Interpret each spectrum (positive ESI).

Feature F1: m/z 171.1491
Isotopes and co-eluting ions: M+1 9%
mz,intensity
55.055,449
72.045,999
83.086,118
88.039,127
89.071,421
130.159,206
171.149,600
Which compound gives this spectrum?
[M+H]+ of C9H18N2O; best candidate, uncertain: 3-Cyclohexyl-1,1-dimethylurea, CN(C)C(=O)NC1CCCCC1. Elutes at 900 s. CE 53.
Structure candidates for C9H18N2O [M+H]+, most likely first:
58% 3-Cyclohexyl-1,1-dimethylurea, CN(C)C(=O)NC1CCCCC1
10% N,N,4,4,6-pentamethyl-5,6-dihydro-1,3-oxazin-2-amine, CC1CC(C)(C)N=C(N(C)C)O1
32% something else
Annotated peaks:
55.055 = C4H7+
72.045 = C3H6NO+ (C6H13N lost)
83.086 = C6H11+ (C3H8N2O lost)
89.071 = C3H9N2O+ (C6H10 lost)
171.149 = C9H19N2O+ precursor

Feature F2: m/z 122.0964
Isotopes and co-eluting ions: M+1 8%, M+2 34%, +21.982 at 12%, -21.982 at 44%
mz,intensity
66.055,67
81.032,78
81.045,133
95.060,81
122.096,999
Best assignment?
Composition C8H12N+; not identified further. A better scan would help confirm this. Elutes at 920 s. CE 53.

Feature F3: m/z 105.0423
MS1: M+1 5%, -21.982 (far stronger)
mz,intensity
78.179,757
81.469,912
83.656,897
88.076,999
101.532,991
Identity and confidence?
Composition C4H6N2Na+; not identified further. This ion alone may not settle the call. Much of the strong signal is not assigned to this ion. Elutes at 917 s. CE 53.

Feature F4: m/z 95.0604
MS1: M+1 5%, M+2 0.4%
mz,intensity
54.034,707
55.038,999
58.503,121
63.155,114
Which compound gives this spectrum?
Composition C5H7N2+; not identified further. Much of the strong signal is not assigned to this ion. Elutes at 917 s. CE 53.

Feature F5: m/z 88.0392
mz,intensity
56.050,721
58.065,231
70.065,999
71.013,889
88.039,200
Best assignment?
Composition C3H6NO2+; not identified further. The spectrum may be mixed. Elutes at 920 s. CE 53.

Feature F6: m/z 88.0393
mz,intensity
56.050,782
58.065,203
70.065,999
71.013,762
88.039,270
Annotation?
Composition C3H6NO2+; not identified further. The spectrum may be mixed. Elutes at 897 s. CE 53.

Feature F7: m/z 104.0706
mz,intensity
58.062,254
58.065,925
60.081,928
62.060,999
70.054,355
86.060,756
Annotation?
C4H10NO2+; most likely C4H9NO2 as [M+H]+. No structure assigned. The spectrum may be mixed. Elutes at 901 s. CE 53.
Structure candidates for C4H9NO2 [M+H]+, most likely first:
12% gamma-Aminobutyric acid, NCCCC(=O)O
8% HBA, CC(O)CC(N)=O
4% 2-aminobutyric acid, CCC(N)C(=O)O
76% something else
Annotated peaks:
58.065 = C3H8N+ (CH2O2 lost)
60.081 = C3H10N+ (CO2 lost)
62.060 = C2H8NO+ (C2H2O lost)
86.060 = C4H8NO+ (H2O lost)

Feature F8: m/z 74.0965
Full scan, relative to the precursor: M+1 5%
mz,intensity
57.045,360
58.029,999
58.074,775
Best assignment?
Ion formula probably C4H12N+. Much of the strong signal is not assigned to this ion. Elutes at 917 s. CE 53.

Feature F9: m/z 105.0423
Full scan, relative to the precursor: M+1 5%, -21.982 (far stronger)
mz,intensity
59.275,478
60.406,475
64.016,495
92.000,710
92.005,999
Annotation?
Composition C4H6N2Na+; not identified further. This ion alone may not settle the call. Much of the strong signal is not assigned to this ion. Elutes at 894 s. CE 53.

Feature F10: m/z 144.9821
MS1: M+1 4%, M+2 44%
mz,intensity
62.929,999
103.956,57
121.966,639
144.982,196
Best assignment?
Reads as inorganic or metal-containing ion. Elutes at 904 s. CE 53.

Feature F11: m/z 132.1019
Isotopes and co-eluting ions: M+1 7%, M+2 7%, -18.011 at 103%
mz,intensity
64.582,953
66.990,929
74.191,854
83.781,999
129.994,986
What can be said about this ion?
Composition C6H14NO2+; not identified further. A better scan would help confirm this. Much of the strong signal is not assigned to this ion. Elutes at 911 s. CE 53.

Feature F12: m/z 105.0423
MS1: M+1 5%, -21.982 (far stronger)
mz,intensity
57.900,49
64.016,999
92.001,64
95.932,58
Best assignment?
Ion formula probably C4H6N2Na+. Elutes at 910 s. CE 53.
Annotated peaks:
64.016 = C2H3NNa+ (C2H3N lost)

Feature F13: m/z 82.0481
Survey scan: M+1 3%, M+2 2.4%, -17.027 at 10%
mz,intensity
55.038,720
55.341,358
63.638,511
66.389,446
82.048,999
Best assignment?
Composition C4H5N2+; not identified further. The selected precursor is its M+1 isotope peak. Elutes at 910 s. CE 53.

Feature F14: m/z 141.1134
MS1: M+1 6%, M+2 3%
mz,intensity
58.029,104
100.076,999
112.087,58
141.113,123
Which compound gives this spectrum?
Composition C6H13N4+; not identified further. Elutes at 897 s. CE 53.

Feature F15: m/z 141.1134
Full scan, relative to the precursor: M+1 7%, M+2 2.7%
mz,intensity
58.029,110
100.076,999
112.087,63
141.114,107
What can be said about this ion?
Composition C6H13N4+; not identified further. Elutes at 919 s. CE 53.

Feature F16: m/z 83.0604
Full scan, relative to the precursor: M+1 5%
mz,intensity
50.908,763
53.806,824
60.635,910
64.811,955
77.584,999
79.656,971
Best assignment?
Composition C4H7N2+; not identified further. A better scan would help confirm this. Much of the strong signal is not assigned to this ion. Elutes at 907 s. CE 53.

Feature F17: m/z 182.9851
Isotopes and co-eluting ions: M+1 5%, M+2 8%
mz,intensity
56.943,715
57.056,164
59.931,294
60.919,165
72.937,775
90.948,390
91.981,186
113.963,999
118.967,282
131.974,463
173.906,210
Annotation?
Reads as inorganic or metal-containing ion. Elutes at 904 s. CE 53.

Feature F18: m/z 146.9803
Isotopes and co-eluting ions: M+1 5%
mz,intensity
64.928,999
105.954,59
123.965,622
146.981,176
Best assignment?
Reads as inorganic or metal-containing ion. Elutes at 904 s. CE 53.

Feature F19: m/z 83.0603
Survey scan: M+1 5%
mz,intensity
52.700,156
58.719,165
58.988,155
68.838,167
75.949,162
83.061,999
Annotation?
Composition C4H7N2+; not identified further. A better scan would help confirm this. Elutes at 906 s. CE 53.

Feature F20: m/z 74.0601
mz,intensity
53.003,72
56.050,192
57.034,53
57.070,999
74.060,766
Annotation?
C3H8NO+; most likely C3H7NO as [M+H]+. No structure assigned. The spectrum may be mixed. Elutes at 907 s. CE 53.

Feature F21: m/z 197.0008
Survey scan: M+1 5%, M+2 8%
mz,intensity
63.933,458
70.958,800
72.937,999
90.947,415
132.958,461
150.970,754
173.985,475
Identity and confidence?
Reads as inorganic or metal-containing ion. Elutes at 916 s. CE 53.

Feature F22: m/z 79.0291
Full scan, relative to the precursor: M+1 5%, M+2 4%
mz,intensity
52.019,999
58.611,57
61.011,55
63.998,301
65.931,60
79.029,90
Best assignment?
C4H3N2+; most likely C4H2N2 as [M+H]+. No structure assigned. Elutes at 916 s. CE 53.
Structure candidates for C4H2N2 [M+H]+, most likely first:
11% fumaronitrile, N#CC=CC#N
89% something else
Annotated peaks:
52.019 = C3H2N+ (HCN lost)
79.029 = C4H3N2+ precursor

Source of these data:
Acquired on: Thermo Q Exactive Orbitrap
Study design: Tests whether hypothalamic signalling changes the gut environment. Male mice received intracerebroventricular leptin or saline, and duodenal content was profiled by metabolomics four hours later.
Run type: blank
Title: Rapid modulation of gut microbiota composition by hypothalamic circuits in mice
